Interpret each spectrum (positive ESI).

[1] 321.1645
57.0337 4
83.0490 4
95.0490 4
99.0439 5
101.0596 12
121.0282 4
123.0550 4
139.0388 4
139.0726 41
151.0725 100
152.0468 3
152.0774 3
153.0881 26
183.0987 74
Best ion formula, uncertain: C13H25N2O7+. This spectrum alone may not be enough to confirm it. Retention time: 29 s.

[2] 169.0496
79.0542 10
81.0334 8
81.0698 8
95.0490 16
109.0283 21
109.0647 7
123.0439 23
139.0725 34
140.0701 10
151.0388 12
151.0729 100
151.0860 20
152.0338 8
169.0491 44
Ion C8H9O4+, likely [M+H]+ of C8H8O4; structure open. Retention time: 30 s.

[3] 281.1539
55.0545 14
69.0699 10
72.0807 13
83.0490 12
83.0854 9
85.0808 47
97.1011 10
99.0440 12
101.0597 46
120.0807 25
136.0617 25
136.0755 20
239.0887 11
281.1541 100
Low-mass fragments fit 136.0617 C5H6N5+, 120.0807 C8H10N+, 101.0597 C5H9O2+, 99.0440 C5H7O2+, 97.1011 C7H13+, 83.0854 C6H11+, 83.0490 C5H7O+, 72.0807 C4H10N+, 69.0699 C5H9+, 55.0545 C4H7+. Retention time: 31 s.

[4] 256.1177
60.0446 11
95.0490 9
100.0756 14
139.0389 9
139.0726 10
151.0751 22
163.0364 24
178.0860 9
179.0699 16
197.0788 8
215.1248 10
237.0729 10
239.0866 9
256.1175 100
Ion formula C12H18NO5+; adduct and structure open. Retention time: 31 s.
Assigned peaks: m/z 60.0446 C2H6NO+; m/z 95.0490 C6H7O+; m/z 100.0756 C5H10NO+; m/z 139.0389 C7H7O3+; m/z 151.0751 C9H11O2+; m/z 178.0860 C10H12NO2+ (C2H6O3 lost); m/z 179.0699 C10H11O3+ (C2H7NO2 lost); m/z 256.1175 C12H18NO5+ (precursor)

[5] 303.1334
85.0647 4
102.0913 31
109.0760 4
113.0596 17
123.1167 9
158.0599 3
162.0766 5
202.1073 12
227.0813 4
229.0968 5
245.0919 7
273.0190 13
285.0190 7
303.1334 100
Best ion formula, uncertain: C16H19N2O4+. Retention time: 32 s.
Assigned peaks: m/z 85.0647 C5H9O+; m/z 102.0913 C5H12NO+; m/z 109.0760 C6H9N2+; m/z 113.0596 C6H9O2+; m/z 123.1167 C9H15+; m/z 158.0599 C10H8NO+; m/z 162.0766 C6H12NO4+; m/z 227.0813 C13H11N2O2+ (C3H8O2 lost); m/z 229.0968 C13H13N2O2+ (C3H6O2 lost); m/z 245.0919 C13H13N2O3+ (C3H6O lost); m/z 303.1334 C16H19N2O4+ (precursor)

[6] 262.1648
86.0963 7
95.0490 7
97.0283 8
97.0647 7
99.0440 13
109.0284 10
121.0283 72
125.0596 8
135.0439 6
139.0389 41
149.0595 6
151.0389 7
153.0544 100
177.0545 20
Best ion formula, uncertain: C12H24NO5+. This ion alone may not settle the call. Retention time: 32 s.
Assigned peaks: m/z 86.0963 C5H12N+; m/z 95.0490 C6H7O+; m/z 97.0283 C5H5O2+; m/z 97.0647 C6H9O+; m/z 99.0440 C5H7O2+; m/z 109.0284 C6H5O2+; m/z 121.0283 C7H5O2+; m/z 125.0596 C7H9O2+; m/z 135.0439 C8H7O2+; m/z 139.0389 C7H7O3+; m/z 149.0595 C9H9O2+

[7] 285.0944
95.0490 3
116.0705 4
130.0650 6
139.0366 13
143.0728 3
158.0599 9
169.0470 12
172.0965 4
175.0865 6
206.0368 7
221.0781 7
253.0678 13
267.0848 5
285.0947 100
Losses from the precursor: H2O to 267.0848, CH4O to 253.0678, CH2O2 + H2O to 221.0781, C6H10O4 to 139.0366. Low-mass fragments fit 130.0650 C9H8N+, 116.0705 C5H10NO2+, 95.0490 C6H7O+. Retention time: 33 s.

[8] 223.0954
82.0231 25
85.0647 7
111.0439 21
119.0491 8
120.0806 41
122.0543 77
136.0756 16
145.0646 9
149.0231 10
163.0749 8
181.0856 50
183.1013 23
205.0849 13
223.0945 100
Losses from the precursor: H2O to 205.0849, C2H2O to 181.0856, C2H4O2 to 163.0749. Low-mass fragments fit 120.0806 C8H10N+, 111.0439 C6H7O2+, 85.0647 C5H9O+. Retention time: 33 s.

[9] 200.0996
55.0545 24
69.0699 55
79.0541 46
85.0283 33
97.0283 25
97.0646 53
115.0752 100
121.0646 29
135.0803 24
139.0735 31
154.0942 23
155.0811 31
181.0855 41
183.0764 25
Ion C10H15O4+, likely [M+H]+ of C10H14O4; structure open. What was isolated is the M+1 isotope of that ion. Retention time: 33 s.

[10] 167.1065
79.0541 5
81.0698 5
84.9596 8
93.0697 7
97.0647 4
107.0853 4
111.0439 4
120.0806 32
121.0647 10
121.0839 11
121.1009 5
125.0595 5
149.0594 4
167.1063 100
Losses from the precursor: C3H6 to 125.0595, C2H6O to 121.0647, C4H8 to 111.0439, C2H4O2 to 107.0853. Low-mass fragments fit 125.0595 C7H9O2+, 121.0647 C8H9O+, 120.0806 C8H10N+, 111.0439 C6H7O2+, 107.0853 C8H11+, 97.0647 C6H9O+, 93.0697 C7H9+, 81.0698 C6H9+, 79.0541 C6H7+. Retention time: 34 s.

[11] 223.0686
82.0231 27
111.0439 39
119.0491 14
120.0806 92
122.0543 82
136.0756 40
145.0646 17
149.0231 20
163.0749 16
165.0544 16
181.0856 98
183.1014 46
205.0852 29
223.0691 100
Ion formula C8H12N2NaO4+; adduct and structure open. This ion alone may not settle the call. Retention time: 34 s.

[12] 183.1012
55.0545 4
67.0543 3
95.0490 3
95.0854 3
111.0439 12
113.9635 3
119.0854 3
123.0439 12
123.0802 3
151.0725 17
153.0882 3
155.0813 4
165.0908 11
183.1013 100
Ion C10H15O3+, likely [M+H]+ of C10H14O3; structure open. Retention time: 34 s.
Assigned peaks: m/z 55.0545 C4H7+; m/z 67.0543 C5H7+; m/z 95.0490 C6H7O+ (C4H8O2 lost); m/z 95.0854 C7H11+ (C3H4O3 lost); m/z 111.0439 C6H7O2+ (C4H8O lost); m/z 119.0854 C9H11+ (CH2O2 + H2O lost); m/z 123.0439 C7H7O2+ (C3H8O lost); m/z 123.0802 C8H11O+ (C2H4O2 lost); m/z 165.0908 C10H13O2+ (H2O lost); m/z 183.1013 C10H15O3+ (precursor)

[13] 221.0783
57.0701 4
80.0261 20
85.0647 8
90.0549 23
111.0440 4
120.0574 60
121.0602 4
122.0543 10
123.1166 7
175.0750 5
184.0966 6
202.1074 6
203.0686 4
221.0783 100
Ion C10H14NaO4+, likely [M+Na]+ of C10H14O4; structure open. This ion alone may not settle the call. Retention time: 35 s.
Assigned peaks: m/z 57.0701 C4H9+; m/z 80.0261 C5H4O+•; m/z 85.0647 C5H9O+; m/z 111.0440 C6H7O2+; m/z 120.0574 C8H8O+•; m/z 203.0686 C10H12NaO3+ (H2O lost); m/z 221.0783 C10H14NaO4+ (precursor)

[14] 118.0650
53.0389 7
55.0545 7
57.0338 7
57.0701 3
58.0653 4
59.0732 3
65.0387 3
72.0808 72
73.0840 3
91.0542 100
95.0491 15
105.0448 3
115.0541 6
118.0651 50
Best ion formula, uncertain: C8H8N+. Retention time: 36 s.
Assigned peaks: m/z 53.0389 C4H5+ (C4H3N lost); m/z 91.0542 C7H7+ (HCN lost); m/z 118.0651 C8H8N+ (precursor)

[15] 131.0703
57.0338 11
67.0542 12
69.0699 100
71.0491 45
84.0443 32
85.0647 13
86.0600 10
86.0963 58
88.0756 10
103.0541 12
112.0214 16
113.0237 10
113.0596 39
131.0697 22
Losses from the precursor: H2O to 113.0596, CH2O2 to 85.0647, C2H4O2 to 71.0491, CH2O2 + H2O to 67.0542. Low-mass fragments fit 113.0596 C6H9O2+, 86.0600 C4H8NO+, 85.0647 C5H9O+, 84.0443 C4H6NO+, 71.0491 C4H7O+, 69.0699 C5H9+, 67.0542 C5H7+, 57.0338 C3H5O+. Retention time: 36 s.

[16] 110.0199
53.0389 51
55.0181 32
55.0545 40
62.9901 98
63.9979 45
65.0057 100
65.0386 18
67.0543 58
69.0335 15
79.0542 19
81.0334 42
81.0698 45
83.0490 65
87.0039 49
Low-mass fragments fit 65.0386 C5H5+, 55.0181 C3H3O+. Retention time: 36 s.

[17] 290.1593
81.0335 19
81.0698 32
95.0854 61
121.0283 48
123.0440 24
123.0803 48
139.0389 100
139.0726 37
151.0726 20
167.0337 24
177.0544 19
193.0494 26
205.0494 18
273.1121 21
Low-mass fragments fit 123.0803 C8H11O+, 95.0854 C7H11+, 81.0698 C6H9+, 81.0335 C5H5O+. Retention time: 36 s.

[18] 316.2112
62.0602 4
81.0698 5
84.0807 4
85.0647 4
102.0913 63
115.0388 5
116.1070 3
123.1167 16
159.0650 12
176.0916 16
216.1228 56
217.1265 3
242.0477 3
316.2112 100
[M+H]+ of C16H29NO5; best candidate, uncertain: COC(=O)CCC(=O)OCCN1C(C)(C)CC(O)CC1(C)C. Retention time: 37 s.
Structure candidates for C16H29NO5 [M+H]+, most likely first: COC(=O)CCC(=O)OCCN1C(C)(C)CC(O)CC1(C)C, p=0.60; C=C(CC(=O)OC)OOCCN1C(C)(C)CC(O)CC1(C)C, p=0.07; COC(=O)CCC(=O)OCCN1C(C)(C)CCC(O)C1(C)C, p=0.05; something else, p=0.28
Assigned peaks: m/z 62.0602 C2H8NO+; m/z 81.0698 C6H9+; m/z 84.0807 C5H10N+; m/z 85.0647 C5H9O+; m/z 102.0913 C5H12NO+; m/z 115.0388 C5H7O3+; m/z 116.1070 C6H14NO+; m/z 123.1167 C9H15+; m/z 159.0650 C7H11O4+; m/z 176.0916 C7H14NO4+; m/z 216.1228 C10H18NO4+; m/z 316.2112 C16H30NO5+ (precursor)

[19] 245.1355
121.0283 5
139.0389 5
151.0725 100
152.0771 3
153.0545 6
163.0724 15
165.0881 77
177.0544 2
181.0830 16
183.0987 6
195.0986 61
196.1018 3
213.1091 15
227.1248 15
Best ion formula, uncertain: C8H17N6O3+. Retention time: 37 s.
Structure candidates for C8H16N6O3 [M+H]+, most likely first: COCNc1nc(NCO)nc(NCOC)n1, p=0.30; COCN(COC)c1nc(N)nc(NCO)n1, p=0.18; something else, p=0.52
Assigned peaks: m/z 163.0724 C6H7N6+ (C2H10O3 lost); m/z 165.0881 C6H9N6+ (C2H8O3 lost); m/z 181.0830 C6H9N6O+ (C2H8O2 lost); m/z 183.0987 C6H11N6O+ (C2H6O2 lost); m/z 195.0986 C7H11N6O+ (CH6O2 lost); m/z 213.1091 C7H13N6O2+ (CH4O lost); m/z 227.1248 C8H15N6O2+ (H2O lost)

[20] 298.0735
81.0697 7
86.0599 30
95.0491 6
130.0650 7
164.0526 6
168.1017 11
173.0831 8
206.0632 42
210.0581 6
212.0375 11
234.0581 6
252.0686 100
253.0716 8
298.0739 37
Ion C13H16NO5S+, likely [M+H]+ of C13H15NO5S; structure open. Retention time: 39 s.
Assigned peaks: m/z 81.0697 C6H9+; m/z 86.0599 C4H8NO+; m/z 95.0491 C6H7O+; m/z 130.0650 C9H8N+; m/z 164.0526 C9H10NS+; m/z 168.1017 C9H14NO2+; m/z 206.0632 C11H12NOS+ (C2H4O4 lost); m/z 210.0581 C10H12NO2S+ (C3H4O3 lost); m/z 212.0375 C9H10NO3S+ (C4H6O2 lost); m/z 234.0581 C12H12NO2S+ (CH2O2 + H2O lost); m/z 252.0686 C12H14NO3S+ (CH2O2 lost); m/z 298.0739 C13H16NO5S+ (precursor)

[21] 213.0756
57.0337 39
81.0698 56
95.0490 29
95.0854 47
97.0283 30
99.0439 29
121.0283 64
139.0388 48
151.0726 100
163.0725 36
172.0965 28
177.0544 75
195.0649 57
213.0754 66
Ion formula C10H13O5+; adduct and structure open. Retention time: 40 s.
Structure candidates for C10H12O5 [M+H]+, most likely first: Prohexadione, CCC(=O)C1C(=O)CC(C(=O)O)CC1=O, p=0.11; something else, p=0.89
Assigned peaks: m/z 57.0337 C3H5O+; m/z 81.0698 C6H9+; m/z 95.0490 C6H7O+; m/z 95.0854 C7H11+; m/z 97.0283 C5H5O2+; m/z 99.0439 C5H7O2+; m/z 121.0283 C7H5O2+ (C3H8O3 lost); m/z 139.0388 C7H7O3+ (C3H6O2 lost); m/z 177.0544 C10H9O3+ (2 H2O lost); m/z 195.0649 C10H11O4+ (H2O lost); m/z 213.0754 C10H13O5+ (precursor)

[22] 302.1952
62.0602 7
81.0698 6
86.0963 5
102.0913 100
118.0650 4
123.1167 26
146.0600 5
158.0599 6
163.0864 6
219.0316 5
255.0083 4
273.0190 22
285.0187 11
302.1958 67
[M+H]+ of C15H27NO5; best candidate, uncertain: CC1(C)CC(OC(=O)CCC(=O)O)CC(C)(C)N1CCO. Retention time: 44 s.
Structure candidates for C15H27NO5 [M+H]+, most likely first: CC1(C)CC(OC(=O)CCC(=O)O)CC(C)(C)N1CCO, p=0.59; CC1(C)CC(O)CC(C)(C)N1CCOC(=O)CCC(=O)O, p=0.05; CCON1C(C)(C)CC(OC(=O)CCC(=O)O)CC1(C)C, p=0.04; CC(O)N1C(C)(C)CC(OC(=O)CCC(=O)O)CC1(C)C, p=0.03; something else, p=0.29
Assigned peaks: m/z 62.0602 C2H8NO+; m/z 81.0698 C6H9+; m/z 86.0963 C5H12N+; m/z 102.0913 C5H12NO+; m/z 118.0650 C8H8N+; m/z 123.1167 C9H15+; m/z 146.0600 C9H8NO+; m/z 158.0599 C10H8NO+; m/z 302.1958 C15H28NO5+ (precursor)

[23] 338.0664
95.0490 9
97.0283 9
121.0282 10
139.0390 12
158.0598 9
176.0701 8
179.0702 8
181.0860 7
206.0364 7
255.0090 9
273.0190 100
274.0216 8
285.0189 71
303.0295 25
Ion C12H18Cl2N3O4+, likely [M+NH4]+ of C12H14Cl2N2O4; structure open. Likely class: Benzene and substituted derivatives. Retention time: 45 s.
Structure candidates for C12H14Cl2N2O4 [M+NH4]+, most likely first: NC(=O)c1ccc(C(O)C(CO)NC(=O)C(Cl)Cl)cc1, p=0.18; O=CNc1ccc(C(O)C(CO)NC(=O)C(Cl)Cl)cc1 (in silico), p=0.12; something else, p=0.70
Assigned peaks: m/z 95.0490 C6H7O+; m/z 97.0283 C5H5O2+; m/z 121.0282 C7H5O2+; m/z 139.0390 C7H7O3+; m/z 158.0598 C10H8NO+; m/z 176.0701 C10H10NO2+; m/z 179.0702 C10H11O3+; m/z 181.0860 C10H13O3+; m/z 206.0364 C11H9ClNO+; m/z 255.0090 C11H9Cl2N2O+ (CH9NO3 lost); m/z 273.0190 C11H11Cl2N2O2+ (CH7NO2 lost); m/z 285.0189 C12H11Cl2N2O2+ (2 H2O + NH3 lost); m/z 303.0295 C12H13Cl2N2O3+ (H2O + NH3 lost)

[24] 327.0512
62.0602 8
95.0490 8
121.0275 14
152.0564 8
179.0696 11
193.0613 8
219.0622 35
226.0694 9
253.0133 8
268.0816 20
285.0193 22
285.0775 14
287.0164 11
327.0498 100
Low-mass fragments fit 95.0490 C6H7O+, 62.0602 C2H8NO+. Retention time: 49 s.

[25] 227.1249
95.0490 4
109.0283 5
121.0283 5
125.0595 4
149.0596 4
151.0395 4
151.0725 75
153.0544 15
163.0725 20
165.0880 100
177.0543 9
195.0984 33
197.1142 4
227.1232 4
Best ion formula, uncertain: C8H15N6O2+. This ion alone may not settle the call. Retention time: 50 s.
Assigned peaks: m/z 163.0725 C6H7N6+ (C2H8O2 lost); m/z 165.0880 C6H9N6+ (C2H6O2 lost); m/z 195.0984 C7H11N6O+ (CH4O lost); m/z 197.1142 C7H13N6O+ (CH2O lost); m/z 227.1232 C8H15N6O2+ (precursor)

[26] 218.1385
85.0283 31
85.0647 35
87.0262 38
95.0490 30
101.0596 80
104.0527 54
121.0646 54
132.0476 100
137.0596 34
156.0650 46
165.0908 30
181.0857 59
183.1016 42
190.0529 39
Ion formula C10H20NO4+; adduct and structure open. Retention time: 50 s.
Assigned peaks: m/z 85.0283 C4H5O2+; m/z 85.0647 C5H9O+; m/z 95.0490 C6H7O+; m/z 101.0596 C5H9O2+; m/z 121.0646 C8H9O+ (C2H11NO3 lost); m/z 137.0596 C8H9O2+ (C2H11NO2 lost); m/z 156.0650 C7H10NO3+ (C3H10O lost); m/z 165.0908 C10H13O2+ (2 H2O + NH3 lost); m/z 183.1016 C10H15O3+ (H2O + NH3 lost)

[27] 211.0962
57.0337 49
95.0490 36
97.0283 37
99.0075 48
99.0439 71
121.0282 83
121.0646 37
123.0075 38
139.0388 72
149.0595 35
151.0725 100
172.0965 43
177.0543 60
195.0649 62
Ion C11H15O4+, likely [M+H]+ of C11H14O4; structure open. Retention time: 51 s.
Structure candidates for C11H14O4 [M+H]+, most likely first: Sinapyl alcohol, COc1cc(C=CCO)cc(OC)c1O, p=0.16; something else, p=0.84
Assigned peaks: m/z 57.0337 C3H5O+; m/z 95.0490 C6H7O+; m/z 97.0283 C5H5O2+; m/z 99.0075 C4H3O3+; m/z 99.0439 C5H7O2+; m/z 121.0282 C7H5O2+ (C4H10O2 lost); m/z 121.0646 C8H9O+ (C3H6O3 lost); m/z 139.0388 C7H7O3+ (C4H8O lost); m/z 149.0595 C9H9O2+ (C2H6O2 lost); m/z 177.0543 C10H9O3+ (CH6O lost); m/z 195.0649 C10H11O4+ (CH4 lost)

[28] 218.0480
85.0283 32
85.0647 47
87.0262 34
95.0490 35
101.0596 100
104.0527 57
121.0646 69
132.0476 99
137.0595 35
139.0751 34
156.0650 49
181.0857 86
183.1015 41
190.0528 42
Ion C8H12NO4S+, likely [M+H]+ of C8H11NO4S; structure open. Retention time: 51 s.
Assigned peaks: m/z 85.0283 C4H5O2+; m/z 85.0647 C5H9O+; m/z 87.0262 C4H7S+; m/z 95.0490 C6H7O+; m/z 101.0596 C5H9O2+; m/z 104.0527 C4H10NS+; m/z 121.0646 C8H9O+ (H3NO3S lost); m/z 132.0476 C5H10NOS+ (C3H2O3 lost); m/z 137.0595 C8H9O2+ (H3NO2S lost); m/z 139.0751 C8H11O2+ (HNO2S lost); m/z 156.0650 C7H10NO3+ (CH2OS lost); m/z 190.0528 C7H12NO3S+ (CO lost)

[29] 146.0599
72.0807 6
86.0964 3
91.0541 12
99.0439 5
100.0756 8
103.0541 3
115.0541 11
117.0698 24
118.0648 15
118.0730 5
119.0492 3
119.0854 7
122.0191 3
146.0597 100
Ion formula C9H8NO+; adduct and structure open. Retention time: 52 s.

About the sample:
Source: Alternaria
Mass spectrometer: Q Exactive
Preparation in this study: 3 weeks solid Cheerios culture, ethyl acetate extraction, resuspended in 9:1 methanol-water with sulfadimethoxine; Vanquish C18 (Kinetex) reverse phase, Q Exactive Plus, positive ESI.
Run details: method: C18 reverse phase, positive ESI, Q Exactive; extract: ethyl acetate; time: 3 weeks; material: fungal culture extract
Dataset: Chemical and Genetic Fungal Diversity
